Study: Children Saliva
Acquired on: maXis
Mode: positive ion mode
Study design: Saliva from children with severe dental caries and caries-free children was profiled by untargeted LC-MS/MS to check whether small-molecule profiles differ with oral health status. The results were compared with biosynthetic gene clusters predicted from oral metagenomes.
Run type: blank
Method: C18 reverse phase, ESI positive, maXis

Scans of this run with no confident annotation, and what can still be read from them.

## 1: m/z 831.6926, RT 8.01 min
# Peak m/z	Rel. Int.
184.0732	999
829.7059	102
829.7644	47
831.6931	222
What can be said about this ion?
Ion formula probably C47H96N2O7P+.
Annotated peaks: m/z 831.6931 C47H96N2O7P+ (precursor); m/z 184.0732 C5H15NO4P+

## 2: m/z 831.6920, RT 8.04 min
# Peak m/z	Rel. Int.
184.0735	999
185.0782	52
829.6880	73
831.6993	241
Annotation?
A weak lead: SM 42:1;O3, C47H95N2O7P, [M+H]+. This scan alone may not settle the call.
Annotated peaks: m/z 831.6993 C47H96N2O7P+ (precursor); m/z 184.0735 C5H15NO4P+

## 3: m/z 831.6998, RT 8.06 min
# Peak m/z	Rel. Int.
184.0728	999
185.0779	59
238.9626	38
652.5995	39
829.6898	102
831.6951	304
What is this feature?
Ion C47H96N2O7P+, likely [M+H]+ of C47H95N2O7P; structure open.
Annotated peaks: m/z 184.0728 C5H15NO4P+

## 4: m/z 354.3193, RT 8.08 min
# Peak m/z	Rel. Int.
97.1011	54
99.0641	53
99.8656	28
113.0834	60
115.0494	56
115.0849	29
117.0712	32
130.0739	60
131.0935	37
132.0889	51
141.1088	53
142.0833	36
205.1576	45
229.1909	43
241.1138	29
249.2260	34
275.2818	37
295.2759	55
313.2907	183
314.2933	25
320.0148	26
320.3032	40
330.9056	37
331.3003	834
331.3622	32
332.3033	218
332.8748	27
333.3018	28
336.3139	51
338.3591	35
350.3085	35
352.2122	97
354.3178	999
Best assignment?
No confident formula. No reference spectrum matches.

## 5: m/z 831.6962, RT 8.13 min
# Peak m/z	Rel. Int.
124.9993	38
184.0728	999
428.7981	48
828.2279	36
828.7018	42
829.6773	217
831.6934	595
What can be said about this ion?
Ion C47H96N2O7P+, likely [M+H]+ of C47H95N2O7P; structure open.
Annotated peaks: m/z 831.6934 C47H96N2O7P+ (precursor); m/z 184.0728 C5H15NO4P+

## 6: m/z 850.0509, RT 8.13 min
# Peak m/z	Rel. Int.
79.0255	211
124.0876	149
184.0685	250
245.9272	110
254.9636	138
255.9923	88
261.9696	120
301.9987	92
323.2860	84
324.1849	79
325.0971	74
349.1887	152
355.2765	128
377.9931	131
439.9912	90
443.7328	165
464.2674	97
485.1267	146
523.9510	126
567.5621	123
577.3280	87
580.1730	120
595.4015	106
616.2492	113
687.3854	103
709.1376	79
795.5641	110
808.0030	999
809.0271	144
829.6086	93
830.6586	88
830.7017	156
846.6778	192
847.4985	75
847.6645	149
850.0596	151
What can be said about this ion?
Losses from the precursor: C3H6 to 808.0030. No confident formula. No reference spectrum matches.

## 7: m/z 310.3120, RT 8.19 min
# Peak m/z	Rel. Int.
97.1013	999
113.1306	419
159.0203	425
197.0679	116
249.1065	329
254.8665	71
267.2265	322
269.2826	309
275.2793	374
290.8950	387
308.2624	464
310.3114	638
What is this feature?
Ion formula probably C20H40NO+. This scan alone may not settle the call.

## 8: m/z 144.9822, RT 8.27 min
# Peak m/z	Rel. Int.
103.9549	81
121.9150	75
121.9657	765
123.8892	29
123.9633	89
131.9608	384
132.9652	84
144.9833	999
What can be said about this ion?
Reads as inorganic or metal-containing ion.

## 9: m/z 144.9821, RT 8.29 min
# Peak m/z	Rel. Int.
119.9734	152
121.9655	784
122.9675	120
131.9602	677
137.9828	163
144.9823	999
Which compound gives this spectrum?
Ion formula probably C2H7ClO3P+. This scan alone may not settle the call. Some main peaks are unassigned, so the spectrum may be mixed.

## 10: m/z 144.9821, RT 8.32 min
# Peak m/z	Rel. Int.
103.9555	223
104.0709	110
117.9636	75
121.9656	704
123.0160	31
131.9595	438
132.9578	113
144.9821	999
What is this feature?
Reads as inorganic or metal-containing ion.

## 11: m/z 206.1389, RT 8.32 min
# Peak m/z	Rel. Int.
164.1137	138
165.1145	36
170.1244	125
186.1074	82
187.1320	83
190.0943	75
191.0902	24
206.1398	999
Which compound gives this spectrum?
Ion formula C9H20NO4+; adduct and structure open. This scan alone may not settle the call.

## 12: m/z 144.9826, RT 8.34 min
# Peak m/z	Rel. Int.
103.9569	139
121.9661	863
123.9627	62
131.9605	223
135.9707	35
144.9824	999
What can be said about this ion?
Reads as inorganic or metal-containing ion.

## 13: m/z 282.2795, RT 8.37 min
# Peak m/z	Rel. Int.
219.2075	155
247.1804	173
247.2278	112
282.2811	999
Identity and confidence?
Ion formula probably C18H36NO+. Possibly formed in the source.

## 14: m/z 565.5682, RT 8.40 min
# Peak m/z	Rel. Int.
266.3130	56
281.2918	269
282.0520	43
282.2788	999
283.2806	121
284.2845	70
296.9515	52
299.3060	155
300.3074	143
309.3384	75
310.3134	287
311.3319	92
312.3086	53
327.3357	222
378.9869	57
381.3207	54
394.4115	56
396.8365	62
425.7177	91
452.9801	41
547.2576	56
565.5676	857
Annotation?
Likely N-[2-(hexadecanoylamino)ethyl]octadecanamide, CCCCCCCCCCCCCCCCCC(=O)NCCNC(=O)CCCCCCCCCCCCCCC or a close isomer (C36H72N2O2, [M+H]+). Likely class: Fatty Acyls. This scan alone may not settle the call.
Annotated peaks: m/z 565.5676 C36H73N2O2+ (precursor); m/z 327.3357 C20H43N2O+; m/z 311.3319 C21H43O+; m/z 299.3060 C18H39N2O+; m/z 282.2788 C18H36NO+
Ranked candidates for C36H72N2O2 [M+H]+: N-[2-(hexadecanoylamino)ethyl]octadecanamide, CCCCCCCCCCCCCCCCCC(=O)NCCNC(=O)CCCCCCCCCCCCCCC: 74%; other: 26%

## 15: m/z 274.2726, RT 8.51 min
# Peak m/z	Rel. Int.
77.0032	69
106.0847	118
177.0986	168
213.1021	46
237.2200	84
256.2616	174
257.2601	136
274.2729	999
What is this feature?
Ion formula probably C16H36NO2+. This scan alone may not settle the call.

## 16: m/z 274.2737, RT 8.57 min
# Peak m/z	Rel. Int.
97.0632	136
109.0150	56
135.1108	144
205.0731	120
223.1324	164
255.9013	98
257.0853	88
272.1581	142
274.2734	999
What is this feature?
Ion formula probably C16H36NO2+. This scan alone may not settle the call.
